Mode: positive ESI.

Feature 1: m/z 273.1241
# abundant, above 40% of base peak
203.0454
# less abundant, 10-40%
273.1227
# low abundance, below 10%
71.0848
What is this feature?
Low-mass fragments fit 71.0848 C5H11+. Ranked ion formulas (unconfirmed): C13H22O4P+ (score 0.28, explains 67%). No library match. Retention time: 59 s.

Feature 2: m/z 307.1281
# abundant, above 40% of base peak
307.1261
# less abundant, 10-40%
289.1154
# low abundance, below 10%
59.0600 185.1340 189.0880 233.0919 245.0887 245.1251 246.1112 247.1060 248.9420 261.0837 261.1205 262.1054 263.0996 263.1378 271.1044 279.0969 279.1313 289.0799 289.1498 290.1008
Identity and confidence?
Losses from the precursor: NH3 to 290.1008, CO to 279.1313, C2H4 to 279.0969, CO2 to 263.1378. Fragment formulas: 290.1008 C15H16NO5+, 279.1313 C14H19N2O4+, 263.1378 C14H19N2O3+. The ion is C15H19N2O5+. Retention time: 76 s.

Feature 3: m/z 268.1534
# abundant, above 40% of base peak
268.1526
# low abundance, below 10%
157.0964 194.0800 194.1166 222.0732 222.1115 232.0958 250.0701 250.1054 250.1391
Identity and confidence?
Tentative composition C14H22NO4+. This ion alone may not settle the call. Retention time: 90 s.

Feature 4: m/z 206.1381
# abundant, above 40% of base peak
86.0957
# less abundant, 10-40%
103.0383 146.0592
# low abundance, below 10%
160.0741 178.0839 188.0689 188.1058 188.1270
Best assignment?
Tentative composition C9H20NO4+. This scan alone may not settle the call. (p = 0.77). Retention time: 67 s.

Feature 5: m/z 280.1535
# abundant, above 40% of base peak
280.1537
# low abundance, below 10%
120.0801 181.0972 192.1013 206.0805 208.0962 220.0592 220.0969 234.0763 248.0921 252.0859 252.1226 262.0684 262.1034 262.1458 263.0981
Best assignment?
Losses from the precursor: C2H4 to 252.1226. The ion is C15H22NO4+. This ion alone may not settle the call. Retention time: 82 s.

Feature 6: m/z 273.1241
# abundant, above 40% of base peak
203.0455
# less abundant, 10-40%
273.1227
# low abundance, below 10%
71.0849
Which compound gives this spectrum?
Main product ions: 203.0455 C8H12O4P+, 71.0849 C5H11+. Tentative composition C13H22O4P+. (p = 0.83). Retention time: 94 s.

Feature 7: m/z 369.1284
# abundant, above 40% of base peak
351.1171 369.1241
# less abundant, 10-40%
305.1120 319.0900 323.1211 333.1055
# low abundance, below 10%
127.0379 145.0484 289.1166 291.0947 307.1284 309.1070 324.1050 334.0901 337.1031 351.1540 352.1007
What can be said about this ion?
Losses from the precursor: H2O to 351.1171, 2 H2O to 333.1055, CH2O2 to 323.1211, CH2O2 + H2O to 305.1120. Ranked ion formulas (unconfirmed): C16H21N2O8+ (score 0.85, explains 72%). If right, neutral C16H20N2O8, [M+H]+. Under C16H21N2O8+: fragments: 351.1171 C16H19N2O7+, 333.1055 C16H17N2O6+, 323.1211 C15H19N2O6+. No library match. Retention time: 96 s.

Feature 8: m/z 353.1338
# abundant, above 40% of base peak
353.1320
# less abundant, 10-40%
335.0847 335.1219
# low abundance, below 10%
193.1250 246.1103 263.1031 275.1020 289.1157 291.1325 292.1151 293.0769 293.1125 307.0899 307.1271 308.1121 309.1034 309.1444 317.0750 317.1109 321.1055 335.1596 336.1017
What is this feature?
Losses from the precursor: H2O to 335.1219, 2 H2O to 317.1109, CH2O2 to 307.1271, C2H4O2 to 293.1125. Tentative composition C16H21N2O7+. This scan alone may not settle the call. (p = 0.82). Retention time: 88 s.

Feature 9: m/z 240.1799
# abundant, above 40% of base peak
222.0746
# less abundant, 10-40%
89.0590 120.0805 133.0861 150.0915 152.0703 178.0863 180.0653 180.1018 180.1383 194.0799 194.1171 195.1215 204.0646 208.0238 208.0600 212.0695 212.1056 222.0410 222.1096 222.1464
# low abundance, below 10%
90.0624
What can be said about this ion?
Losses from the precursor: C2H7N to 195.1215. The ion is C10H26NO5+. This scan alone may not settle the call. Retention time: 83 s.

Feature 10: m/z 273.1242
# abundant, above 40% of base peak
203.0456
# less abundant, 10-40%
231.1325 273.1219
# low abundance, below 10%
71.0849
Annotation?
Tentative composition C13H22O4P+. This scan alone may not settle the call. (p = 0.81). Retention time: 83 s.

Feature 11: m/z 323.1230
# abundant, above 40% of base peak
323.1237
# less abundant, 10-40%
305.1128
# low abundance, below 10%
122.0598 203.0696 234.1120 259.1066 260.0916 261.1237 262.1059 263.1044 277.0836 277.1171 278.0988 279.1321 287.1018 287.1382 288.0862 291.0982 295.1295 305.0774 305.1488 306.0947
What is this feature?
Losses from the precursor: NH3 to 306.0947, H2O to 305.1128, 2 H2O to 287.1018, CH2O2 to 277.1171. Ranked ion formulas (unconfirmed): C13H21ClN4NaO2+ (score 0.26, explains 63%). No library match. Retention time: 101 s.

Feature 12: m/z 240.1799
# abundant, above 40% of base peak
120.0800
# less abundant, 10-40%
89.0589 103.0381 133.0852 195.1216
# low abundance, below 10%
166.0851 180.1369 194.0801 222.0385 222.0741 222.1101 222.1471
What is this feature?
Losses from the precursor: C2H7N to 195.1216. The ion is C10H26NO5+. This scan alone may not settle the call. (p = 0.97). Retention time: 95 s.

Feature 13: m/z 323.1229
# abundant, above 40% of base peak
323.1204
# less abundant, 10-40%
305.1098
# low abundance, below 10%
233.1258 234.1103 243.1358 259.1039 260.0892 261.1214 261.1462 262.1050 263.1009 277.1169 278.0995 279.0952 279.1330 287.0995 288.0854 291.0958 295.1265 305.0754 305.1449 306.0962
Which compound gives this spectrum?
Losses from the precursor: NH3 to 306.0962, CH4O to 291.0958, CO2 to 279.1330, CH2O2 to 277.1169. Fragments: 306.0962 C15H16NO6+, 291.0958 C14H15N2O5+, 279.1330 C14H19N2O4+, 277.1169 C14H17N2O4+, 263.1009 C13H15N2O4+, 261.1214 C14H17N2O3+. The ion is C15H19N2O6+. Retention time: 86 s.

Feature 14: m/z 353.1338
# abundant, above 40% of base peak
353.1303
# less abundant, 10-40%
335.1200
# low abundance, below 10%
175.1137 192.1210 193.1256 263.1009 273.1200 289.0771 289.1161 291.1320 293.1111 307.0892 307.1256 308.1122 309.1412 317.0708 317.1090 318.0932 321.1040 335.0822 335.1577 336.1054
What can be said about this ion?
Losses from the precursor: NH3 to 336.1054, C2H4O2 to 293.1111, CH2O2 + H2O to 289.1161. Tentative composition C16H21N2O7+. This scan alone may not settle the call. Retention time: 93 s.

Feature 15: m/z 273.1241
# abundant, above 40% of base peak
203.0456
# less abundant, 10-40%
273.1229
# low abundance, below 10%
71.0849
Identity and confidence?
Tentative composition C13H22O4P+. This scan alone may not settle the call. (p = 0.81). Retention time: 70 s.

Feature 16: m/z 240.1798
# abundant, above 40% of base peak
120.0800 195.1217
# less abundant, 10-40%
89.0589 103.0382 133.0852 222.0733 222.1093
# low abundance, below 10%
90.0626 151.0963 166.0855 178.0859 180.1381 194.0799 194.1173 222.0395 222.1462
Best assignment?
Losses from the precursor: C2H7N to 195.1217. The ion is C10H26NO5+. This scan alone may not settle the call. (p = 0.97). Retention time: 94 s.

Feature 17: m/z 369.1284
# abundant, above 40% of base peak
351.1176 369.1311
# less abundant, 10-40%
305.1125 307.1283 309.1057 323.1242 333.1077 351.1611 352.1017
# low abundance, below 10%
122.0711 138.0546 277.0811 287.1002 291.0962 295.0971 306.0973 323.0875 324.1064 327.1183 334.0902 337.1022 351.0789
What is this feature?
Losses from the precursor: NH3 to 352.1017, H2O to 351.1176, C2H4O2 to 309.1057, CH2O2 + H2O to 305.1125. Ranked ion formulas (unconfirmed): C17H25N2O3S2+ (score 0.24, explains 58%). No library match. Retention time: 88 s.

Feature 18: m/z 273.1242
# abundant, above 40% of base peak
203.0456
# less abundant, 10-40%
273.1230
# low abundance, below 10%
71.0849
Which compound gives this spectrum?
Tentative composition C13H22O4P+. This scan alone may not settle the call. (p = 0.81). Retention time: 96 s.

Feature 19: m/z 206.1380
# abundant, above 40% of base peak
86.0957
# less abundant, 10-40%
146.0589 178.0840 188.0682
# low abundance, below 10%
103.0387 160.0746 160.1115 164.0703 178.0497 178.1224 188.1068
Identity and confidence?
Assigned ions: 103.0387 C4H7O3+, 86.0957 C5H12N+. Ion C9H20NO4+, likely [M+H]+ of C9H19NO4; structure open. (p = 0.73). Retention time: 69 s.

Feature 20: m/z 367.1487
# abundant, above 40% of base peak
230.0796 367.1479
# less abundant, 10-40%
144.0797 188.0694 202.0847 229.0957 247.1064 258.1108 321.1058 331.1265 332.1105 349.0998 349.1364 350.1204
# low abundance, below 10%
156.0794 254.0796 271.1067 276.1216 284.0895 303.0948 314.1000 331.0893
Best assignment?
Losses from the precursor: NH3 to 350.1204, H2O to 349.1364, H2O + NH3 to 332.1105, C2H6O to 321.1058. Fragments: 247.1064 C13H15N2O3+, 230.0796 C13H12NO3+. [M+H]+ of C17H22N2O7; best candidate, uncertain: Tryptophan 2-C-mannoside, NC(Cc1c(C2OC(CO)C(O)C(O)C2O)[nH]c2ccccc12)C(=O)O. (p = 0.60). Retention time: 72 s.
Ranked candidates for C17H22N2O7 [M+H]+: Tryptophan 2-C-mannoside, NC(Cc1c(C2OC(CO)C(O)C(O)C2O)[nH]c2ccccc12)C(=O)O: 60% | O=C(O)C1Cc2c([nH]c3ccccc23)C(C(O)C(O)C(O)C(O)CO)N1: 10% | 1-beta-D-Glucopyranosyl-L-tryptophan, NC(Cc1cn(C2OC(CO)C(O)C(O)C2O)c2ccccc12)C(=O)O: 6% | none of these: 24%

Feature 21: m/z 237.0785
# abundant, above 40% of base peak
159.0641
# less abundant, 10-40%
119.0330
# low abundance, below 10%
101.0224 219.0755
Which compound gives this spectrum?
Ranked ion formulas (unconfirmed): C9H17O5S+ (score 0.89, explains 86%). If right, neutral C9H16O5S, [M+H]+. Under C9H17O5S+: main product ions: 159.0641 C7H11O4+, 119.0330 C4H7O4+, 101.0224 C4H5O3+. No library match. Retention time: 59 s.

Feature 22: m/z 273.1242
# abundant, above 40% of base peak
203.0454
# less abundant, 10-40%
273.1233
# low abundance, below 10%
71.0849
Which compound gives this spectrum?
Fragments: 203.0454 C8H12O4P+, 71.0849 C5H11+. Tentative composition C13H22O4P+. (p = 0.83). Retention time: 71 s.

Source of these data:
Source given for the study: environmental samples
Mass spectrometer: LTQ Orbitrap Elite
Material: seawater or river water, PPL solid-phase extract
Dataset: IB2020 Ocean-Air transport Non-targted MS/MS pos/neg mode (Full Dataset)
